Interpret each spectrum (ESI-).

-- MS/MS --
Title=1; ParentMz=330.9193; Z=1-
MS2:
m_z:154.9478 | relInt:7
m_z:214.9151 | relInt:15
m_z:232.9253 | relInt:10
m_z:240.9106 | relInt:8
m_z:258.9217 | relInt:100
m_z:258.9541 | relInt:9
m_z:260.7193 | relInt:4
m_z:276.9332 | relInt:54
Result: Likely inorganic or metal-containing ion. Observed at 7.5 min. CE 77.

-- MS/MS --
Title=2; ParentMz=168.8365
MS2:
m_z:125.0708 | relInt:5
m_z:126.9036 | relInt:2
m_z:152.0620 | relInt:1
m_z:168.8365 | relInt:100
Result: Likely inorganic or metal-containing ion. A better scan would help confirm this. Observed at 7.5 min. CE 77.

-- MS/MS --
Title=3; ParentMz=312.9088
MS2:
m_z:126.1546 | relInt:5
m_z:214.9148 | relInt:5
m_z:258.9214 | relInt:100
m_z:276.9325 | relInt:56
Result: Probably not a sample metabolite as such: silver adduct ion, AgC8H4N3O2S-. Observed at 7.5 min. CE 77.

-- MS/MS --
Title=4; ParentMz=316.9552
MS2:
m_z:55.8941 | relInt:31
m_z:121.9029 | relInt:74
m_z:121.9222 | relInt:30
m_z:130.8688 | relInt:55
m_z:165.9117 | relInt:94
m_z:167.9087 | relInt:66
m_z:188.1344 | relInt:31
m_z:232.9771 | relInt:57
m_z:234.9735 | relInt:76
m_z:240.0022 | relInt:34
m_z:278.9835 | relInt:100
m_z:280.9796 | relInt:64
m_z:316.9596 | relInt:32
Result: Likely inorganic or metal-containing ion. Observed at 7.6 min. CE 77.

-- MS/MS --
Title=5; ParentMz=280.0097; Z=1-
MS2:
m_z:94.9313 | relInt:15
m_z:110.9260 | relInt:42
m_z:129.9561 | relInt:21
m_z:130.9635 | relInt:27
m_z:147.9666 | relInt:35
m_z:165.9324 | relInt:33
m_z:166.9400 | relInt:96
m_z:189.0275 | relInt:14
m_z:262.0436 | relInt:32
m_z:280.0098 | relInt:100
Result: Likely inorganic or metal-containing ion. Observed at 7.5 min. CE 77.

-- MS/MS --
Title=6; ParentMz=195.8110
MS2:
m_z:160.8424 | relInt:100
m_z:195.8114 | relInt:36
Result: Likely inorganic or metal-containing ion. A better scan would help confirm this. Observed at 7.5 min. CE 77.

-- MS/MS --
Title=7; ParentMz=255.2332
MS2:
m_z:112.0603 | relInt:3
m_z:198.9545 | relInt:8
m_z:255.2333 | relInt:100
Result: Composition C16H31O2-; not identified further. A better scan would help confirm this. Observed at 7.5 min. CE 77.

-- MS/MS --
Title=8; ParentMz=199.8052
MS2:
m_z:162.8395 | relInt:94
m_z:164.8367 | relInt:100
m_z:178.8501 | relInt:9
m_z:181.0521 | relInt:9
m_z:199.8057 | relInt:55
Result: Likely inorganic or metal-containing ion. Observed at 7.5 min. CE 77.

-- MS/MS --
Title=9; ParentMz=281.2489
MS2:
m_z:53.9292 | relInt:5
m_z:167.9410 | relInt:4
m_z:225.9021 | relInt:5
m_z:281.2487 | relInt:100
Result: Composition C18H33O2-; not identified further. Observed at 7.6 min. CE 77.

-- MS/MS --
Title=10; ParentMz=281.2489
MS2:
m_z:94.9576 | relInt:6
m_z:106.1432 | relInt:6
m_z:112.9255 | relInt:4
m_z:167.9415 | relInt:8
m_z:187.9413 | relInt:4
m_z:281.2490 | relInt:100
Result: Composition C18H33O2-; not identified further. Observed at 7.5 min. CE 77.

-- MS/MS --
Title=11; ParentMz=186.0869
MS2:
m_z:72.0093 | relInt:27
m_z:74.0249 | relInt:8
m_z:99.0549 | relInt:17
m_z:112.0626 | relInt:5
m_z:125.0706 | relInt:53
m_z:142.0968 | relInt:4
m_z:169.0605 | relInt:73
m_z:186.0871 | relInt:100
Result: Precursor loses NH3 to 169.0605. Formula: undetermined. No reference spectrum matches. Observed at 7.5 min. CE 77.

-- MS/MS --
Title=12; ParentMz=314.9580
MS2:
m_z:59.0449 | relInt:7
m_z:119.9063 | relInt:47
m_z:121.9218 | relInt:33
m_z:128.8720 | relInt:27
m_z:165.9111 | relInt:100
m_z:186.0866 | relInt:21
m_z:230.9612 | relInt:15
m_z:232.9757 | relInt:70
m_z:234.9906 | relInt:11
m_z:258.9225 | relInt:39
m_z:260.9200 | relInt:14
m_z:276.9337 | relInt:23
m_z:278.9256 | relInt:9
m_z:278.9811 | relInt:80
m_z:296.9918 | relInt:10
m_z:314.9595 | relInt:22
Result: Likely inorganic or metal-containing ion. Observed at 7.5 min. CE 77.

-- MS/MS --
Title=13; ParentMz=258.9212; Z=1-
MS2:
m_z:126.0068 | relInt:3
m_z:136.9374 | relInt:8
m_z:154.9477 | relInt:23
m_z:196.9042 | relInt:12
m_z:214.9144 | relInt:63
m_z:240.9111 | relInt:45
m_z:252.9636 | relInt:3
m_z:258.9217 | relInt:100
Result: Likely inorganic or metal-containing ion. Observed at 7.5 min. CE 77.

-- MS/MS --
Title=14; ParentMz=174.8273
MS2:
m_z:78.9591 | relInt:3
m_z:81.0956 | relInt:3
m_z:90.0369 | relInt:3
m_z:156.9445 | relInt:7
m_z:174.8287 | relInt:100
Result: Likely inorganic or metal-containing ion. A better scan would help confirm this. Observed at 7.5 min. CE 77.

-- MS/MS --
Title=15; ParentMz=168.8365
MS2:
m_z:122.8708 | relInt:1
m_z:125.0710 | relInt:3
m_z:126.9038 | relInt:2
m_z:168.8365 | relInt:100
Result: Likely inorganic or metal-containing ion. A better scan would help confirm this. Observed at 7.5 min. CE 77.

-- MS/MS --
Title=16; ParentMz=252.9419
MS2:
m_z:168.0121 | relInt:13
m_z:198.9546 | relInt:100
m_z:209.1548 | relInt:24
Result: Likely inorganic or metal-containing ion. A better scan would help confirm this. The spectrum may be mixed. Observed at 7.5 min. CE 77.

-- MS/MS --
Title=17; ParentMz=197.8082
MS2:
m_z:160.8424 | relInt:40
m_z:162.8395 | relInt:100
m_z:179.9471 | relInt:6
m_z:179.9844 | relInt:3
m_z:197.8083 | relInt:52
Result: Likely inorganic or metal-containing ion. Observed at 7.5 min. CE 77.

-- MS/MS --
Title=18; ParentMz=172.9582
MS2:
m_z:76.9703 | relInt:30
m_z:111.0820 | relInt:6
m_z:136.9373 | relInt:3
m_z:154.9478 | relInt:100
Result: Likely inorganic or metal-containing ion. A better scan would help confirm this. The spectrum may be mixed. Observed at 7.6 min. CE 77.

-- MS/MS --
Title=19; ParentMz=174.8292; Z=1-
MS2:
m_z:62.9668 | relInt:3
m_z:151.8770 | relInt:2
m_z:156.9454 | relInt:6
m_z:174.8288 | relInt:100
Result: Likely inorganic or metal-containing ion. A better scan would help confirm this. Observed at 7.5 min. CE 77.

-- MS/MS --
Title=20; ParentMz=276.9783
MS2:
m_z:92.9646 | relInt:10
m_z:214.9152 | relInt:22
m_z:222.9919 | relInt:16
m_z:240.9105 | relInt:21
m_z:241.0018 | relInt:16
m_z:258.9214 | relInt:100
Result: Likely inorganic or metal-containing ion. Observed at 7.5 min. CE 77.

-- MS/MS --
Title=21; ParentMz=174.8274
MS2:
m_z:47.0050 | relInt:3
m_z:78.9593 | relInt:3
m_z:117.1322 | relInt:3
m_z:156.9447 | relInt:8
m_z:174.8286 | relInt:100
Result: Likely inorganic or metal-containing ion. A better scan would help confirm this. Observed at 7.6 min. CE 77.

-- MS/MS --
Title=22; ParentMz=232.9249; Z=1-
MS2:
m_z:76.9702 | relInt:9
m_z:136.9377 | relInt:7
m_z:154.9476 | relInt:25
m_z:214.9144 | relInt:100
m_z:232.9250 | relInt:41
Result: Likely inorganic or metal-containing ion. Observed at 7.6 min. CE 77.

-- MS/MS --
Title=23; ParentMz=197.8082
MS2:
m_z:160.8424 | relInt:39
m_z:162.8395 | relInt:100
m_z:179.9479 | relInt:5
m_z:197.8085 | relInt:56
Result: Likely inorganic or metal-containing ion. Observed at 7.6 min. CE 77.

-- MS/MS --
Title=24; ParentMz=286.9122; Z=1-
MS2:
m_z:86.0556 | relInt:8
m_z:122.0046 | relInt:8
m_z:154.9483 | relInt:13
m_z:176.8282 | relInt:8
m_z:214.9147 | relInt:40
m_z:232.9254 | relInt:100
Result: Likely inorganic or metal-containing ion. A better scan would help confirm this. Observed at 7.5 min. CE 77.

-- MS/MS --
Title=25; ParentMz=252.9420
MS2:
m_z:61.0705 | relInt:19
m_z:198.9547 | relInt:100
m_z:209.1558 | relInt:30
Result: Likely inorganic or metal-containing ion. A better scan would help confirm this. The spectrum may be mixed. Observed at 7.6 min. CE 77.

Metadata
Source: Escherichia coli
Mass spectrometer: Thermo Orbitrap Exploris 240
Sample: dose: 4x MIC; strain: clinical isolate; material: bacterial cell pellet; time: 4 h
Project: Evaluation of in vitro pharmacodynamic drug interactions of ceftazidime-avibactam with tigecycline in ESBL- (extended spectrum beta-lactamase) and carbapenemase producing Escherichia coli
